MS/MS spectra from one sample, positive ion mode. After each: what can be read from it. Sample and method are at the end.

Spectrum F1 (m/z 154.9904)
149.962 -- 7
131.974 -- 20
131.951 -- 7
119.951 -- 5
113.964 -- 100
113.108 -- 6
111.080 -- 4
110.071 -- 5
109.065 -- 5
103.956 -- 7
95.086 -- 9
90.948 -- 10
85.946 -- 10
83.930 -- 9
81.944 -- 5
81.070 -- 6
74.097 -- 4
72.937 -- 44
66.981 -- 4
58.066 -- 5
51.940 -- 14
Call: Reads as inorganic or metal-containing ion. It comes off at 2.2 min.

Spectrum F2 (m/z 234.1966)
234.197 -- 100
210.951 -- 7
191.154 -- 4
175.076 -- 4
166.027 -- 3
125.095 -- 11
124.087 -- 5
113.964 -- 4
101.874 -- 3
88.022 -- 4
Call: Tentative composition C14H24N3+. A better scan would help confirm this. It comes off at 2.3 min.

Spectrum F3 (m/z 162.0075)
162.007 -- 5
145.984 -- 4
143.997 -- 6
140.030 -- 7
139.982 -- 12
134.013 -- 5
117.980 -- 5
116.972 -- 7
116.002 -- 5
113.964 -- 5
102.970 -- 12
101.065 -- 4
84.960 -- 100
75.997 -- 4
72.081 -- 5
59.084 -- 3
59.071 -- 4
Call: Reads as inorganic or metal-containing ion. It comes off at 2.3 min.

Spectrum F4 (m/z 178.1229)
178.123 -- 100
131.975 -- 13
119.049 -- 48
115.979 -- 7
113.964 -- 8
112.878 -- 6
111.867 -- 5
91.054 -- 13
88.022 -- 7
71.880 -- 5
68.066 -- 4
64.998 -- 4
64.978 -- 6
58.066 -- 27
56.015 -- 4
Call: Composition C11H16NO+; not identified further. A better scan would help confirm this. It comes off at 2.3 min.
Peak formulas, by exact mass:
- 58.066: C3H8N+
- 91.054: C7H7+
- 119.049: C8H7O+
- 178.123: C11H16NO+ precursor
Ranked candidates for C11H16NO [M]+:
- trimethyl(phenacyl)azanium, C[N+](C)(C)CC(=O)c1ccccc1: 0.30
- something else: 0.70

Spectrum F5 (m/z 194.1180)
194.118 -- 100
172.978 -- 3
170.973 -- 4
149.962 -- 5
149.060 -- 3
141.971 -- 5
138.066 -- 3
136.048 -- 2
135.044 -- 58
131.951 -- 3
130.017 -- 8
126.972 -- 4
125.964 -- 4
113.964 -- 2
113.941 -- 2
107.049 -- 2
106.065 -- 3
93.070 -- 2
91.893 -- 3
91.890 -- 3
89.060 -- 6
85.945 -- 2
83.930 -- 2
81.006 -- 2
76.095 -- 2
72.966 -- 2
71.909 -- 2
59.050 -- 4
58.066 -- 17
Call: Tentative composition C11H16NO2+. It comes off at 2.4 min.
Peak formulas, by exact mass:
- 58.066: C3H8N+
- 59.050: C3H7O+
- 106.065: C7H8N+
- 135.044: C8H7O2+
- 149.060: C9H9O2+
- 194.118: C11H16NO2+ precursor
Ranked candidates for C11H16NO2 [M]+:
- (3-carboxyphenyl)methyl-trimethylazanium, C[N+](C)(C)Cc1cccc(C(=O)O)c1: 0.39
- (4-carboxyphenyl)methyl-trimethylazanium, C[N+](C)(C)Cc1ccc(C(=O)O)cc1: 0.05
- something else: 0.56

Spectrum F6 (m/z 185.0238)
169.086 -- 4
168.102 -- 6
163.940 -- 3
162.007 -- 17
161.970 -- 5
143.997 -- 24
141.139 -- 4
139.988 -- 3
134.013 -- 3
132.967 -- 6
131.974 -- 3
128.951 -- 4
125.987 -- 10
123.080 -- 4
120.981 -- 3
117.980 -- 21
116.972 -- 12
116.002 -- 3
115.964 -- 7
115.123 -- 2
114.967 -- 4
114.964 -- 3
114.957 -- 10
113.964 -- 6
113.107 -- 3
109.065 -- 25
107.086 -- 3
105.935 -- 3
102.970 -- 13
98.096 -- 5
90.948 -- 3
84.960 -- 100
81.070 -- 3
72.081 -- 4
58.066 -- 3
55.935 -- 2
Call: Reads as inorganic or metal-containing ion. It comes off at 2.4 min.

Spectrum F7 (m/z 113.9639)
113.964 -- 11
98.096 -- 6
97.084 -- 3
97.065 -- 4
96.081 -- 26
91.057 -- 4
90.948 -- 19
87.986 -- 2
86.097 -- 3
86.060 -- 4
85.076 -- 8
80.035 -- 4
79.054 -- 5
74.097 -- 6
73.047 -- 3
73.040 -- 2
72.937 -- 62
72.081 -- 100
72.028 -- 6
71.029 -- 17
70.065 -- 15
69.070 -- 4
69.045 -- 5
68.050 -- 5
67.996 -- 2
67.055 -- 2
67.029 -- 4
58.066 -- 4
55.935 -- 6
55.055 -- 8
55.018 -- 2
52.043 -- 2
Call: No formula scored well. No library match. It comes off at 2.4 min.

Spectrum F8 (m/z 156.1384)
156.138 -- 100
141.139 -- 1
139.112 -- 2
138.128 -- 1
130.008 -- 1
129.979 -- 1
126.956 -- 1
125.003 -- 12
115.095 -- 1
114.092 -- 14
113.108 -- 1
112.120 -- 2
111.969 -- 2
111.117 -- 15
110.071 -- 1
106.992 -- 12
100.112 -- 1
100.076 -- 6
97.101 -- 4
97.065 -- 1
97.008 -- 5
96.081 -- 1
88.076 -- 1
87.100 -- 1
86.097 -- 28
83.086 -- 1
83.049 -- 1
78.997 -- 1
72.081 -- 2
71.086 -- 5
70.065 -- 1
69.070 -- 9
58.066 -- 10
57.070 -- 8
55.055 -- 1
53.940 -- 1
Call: Tentatively the lipid FA 9:1 amide (C9H17NO, [M+H]+). It comes off at 2.4 min.
Peak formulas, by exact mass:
- 57.070: C4H9+
- 58.066: C3H8N+
- 69.070: C5H9+
- 71.086: C5H11+
- 72.081: C4H10N+
- 86.097: C5H12N+
- 97.065: C6H9O+
- 97.101: C7H13+
- 100.076: C5H10NO+
- 111.117: C8H15+
- 114.092: C6H12NO+
- 139.112: C9H15O+
- 156.138: C9H18NO+ precursor

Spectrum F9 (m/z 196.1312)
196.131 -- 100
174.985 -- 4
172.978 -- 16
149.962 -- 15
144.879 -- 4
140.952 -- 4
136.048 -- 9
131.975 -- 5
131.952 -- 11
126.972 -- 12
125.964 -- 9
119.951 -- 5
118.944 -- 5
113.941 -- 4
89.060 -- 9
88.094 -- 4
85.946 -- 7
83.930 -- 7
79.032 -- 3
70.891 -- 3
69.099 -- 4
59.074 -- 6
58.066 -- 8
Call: Composition C9H19NNaO2+; not identified further. This ion alone may not settle the call. It comes off at 2.4 min.

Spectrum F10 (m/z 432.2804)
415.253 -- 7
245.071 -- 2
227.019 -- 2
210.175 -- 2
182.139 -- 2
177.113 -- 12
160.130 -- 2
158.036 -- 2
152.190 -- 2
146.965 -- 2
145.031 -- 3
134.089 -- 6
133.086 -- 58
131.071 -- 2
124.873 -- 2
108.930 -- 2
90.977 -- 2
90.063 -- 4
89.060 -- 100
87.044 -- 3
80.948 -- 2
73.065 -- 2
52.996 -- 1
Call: [M+NH4]+ of C18H38O10, probably Nonaethylene glycol, OCCOCCOCCOCCOCCOCCOCCOCCOCCO. Likely class: Organooxygen compounds. It comes off at 2.5 min.
Peak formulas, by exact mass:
- 89.060: C4H9O2+ (piece *CCOCCO)
- 133.086: C6H13O3+ (piece *CCOCCOCCO)
- 177.113: C8H17O4+ (piece *CCOCCOCCOCCO)
- 415.253: C18H39O10+
Ranked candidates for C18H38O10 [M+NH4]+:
- Nonaethylene glycol, OCCOCCOCCOCCOCCOCCOCCOCCOCCO: 0.86
- something else: 0.14

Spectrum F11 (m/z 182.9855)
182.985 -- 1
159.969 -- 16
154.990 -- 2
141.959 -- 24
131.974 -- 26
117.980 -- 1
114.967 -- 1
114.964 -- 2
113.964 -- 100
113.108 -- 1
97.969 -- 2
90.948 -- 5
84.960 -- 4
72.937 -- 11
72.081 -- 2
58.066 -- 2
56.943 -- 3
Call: Reads as inorganic or metal-containing ion. It comes off at 2.5 min.

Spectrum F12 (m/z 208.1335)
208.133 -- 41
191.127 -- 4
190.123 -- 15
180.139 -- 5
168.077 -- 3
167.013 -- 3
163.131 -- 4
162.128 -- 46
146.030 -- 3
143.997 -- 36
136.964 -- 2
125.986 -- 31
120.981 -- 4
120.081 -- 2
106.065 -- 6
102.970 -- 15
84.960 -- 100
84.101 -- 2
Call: Tentative composition C12H18NO2+. This spectrum alone may not be enough to confirm it. Much of the strong signal is not assigned to this ion. It comes off at 2.5 min.

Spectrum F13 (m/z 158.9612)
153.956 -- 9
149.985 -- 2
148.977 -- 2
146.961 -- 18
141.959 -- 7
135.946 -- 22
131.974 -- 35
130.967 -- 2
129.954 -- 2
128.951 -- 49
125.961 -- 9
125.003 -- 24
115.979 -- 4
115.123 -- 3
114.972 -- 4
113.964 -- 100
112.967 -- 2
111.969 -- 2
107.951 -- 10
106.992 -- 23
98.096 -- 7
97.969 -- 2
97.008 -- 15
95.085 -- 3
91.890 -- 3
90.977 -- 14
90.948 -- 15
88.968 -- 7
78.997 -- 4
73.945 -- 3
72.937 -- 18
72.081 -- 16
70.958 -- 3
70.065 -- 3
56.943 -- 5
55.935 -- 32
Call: Reads as inorganic or metal-containing ion. It comes off at 2.5 min.

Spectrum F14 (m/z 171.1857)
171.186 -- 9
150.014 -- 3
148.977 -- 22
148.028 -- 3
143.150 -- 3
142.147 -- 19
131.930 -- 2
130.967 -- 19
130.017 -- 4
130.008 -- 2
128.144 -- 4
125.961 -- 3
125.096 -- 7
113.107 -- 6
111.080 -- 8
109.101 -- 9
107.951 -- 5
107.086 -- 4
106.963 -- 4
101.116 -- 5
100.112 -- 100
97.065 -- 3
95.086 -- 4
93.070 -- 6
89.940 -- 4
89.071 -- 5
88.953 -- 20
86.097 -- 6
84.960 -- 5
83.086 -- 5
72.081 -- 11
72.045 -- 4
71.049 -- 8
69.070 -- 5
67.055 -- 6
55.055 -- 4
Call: Likely formula C10H22N2 ([M+H]+, ion C10H23N2+). It comes off at 2.6 min.
Peak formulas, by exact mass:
- 55.055: C4H7+
- 67.055: C5H7+
- 69.070: C5H9+
- 72.081: C4H10N+
- 83.086: C6H11+
- 86.097: C5H12N+
- 93.070: C7H9+
- 100.112: C6H14N+
- 113.107: C6H13N2+
- 171.186: C10H23N2+ precursor

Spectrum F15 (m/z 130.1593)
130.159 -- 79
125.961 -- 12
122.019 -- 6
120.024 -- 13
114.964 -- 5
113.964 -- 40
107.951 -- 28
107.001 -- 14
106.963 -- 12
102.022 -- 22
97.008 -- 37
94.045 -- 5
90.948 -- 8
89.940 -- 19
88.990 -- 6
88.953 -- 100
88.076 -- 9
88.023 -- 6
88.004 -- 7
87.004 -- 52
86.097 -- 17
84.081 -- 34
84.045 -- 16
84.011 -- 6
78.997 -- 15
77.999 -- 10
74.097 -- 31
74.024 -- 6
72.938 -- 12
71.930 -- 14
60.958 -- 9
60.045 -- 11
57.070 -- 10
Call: Tentative composition C8H20N+. A better scan would help confirm this. Much of the strong signal is not assigned to this ion. It comes off at 2.6 min.

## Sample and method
Source: Homo sapiens
Mass spectrometer: Q Exactive
Study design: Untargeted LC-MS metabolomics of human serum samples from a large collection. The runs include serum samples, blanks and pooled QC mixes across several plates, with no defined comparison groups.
Material: serum
Project: U19 T1000 Serum Untargeted Metabolomics
Keywords: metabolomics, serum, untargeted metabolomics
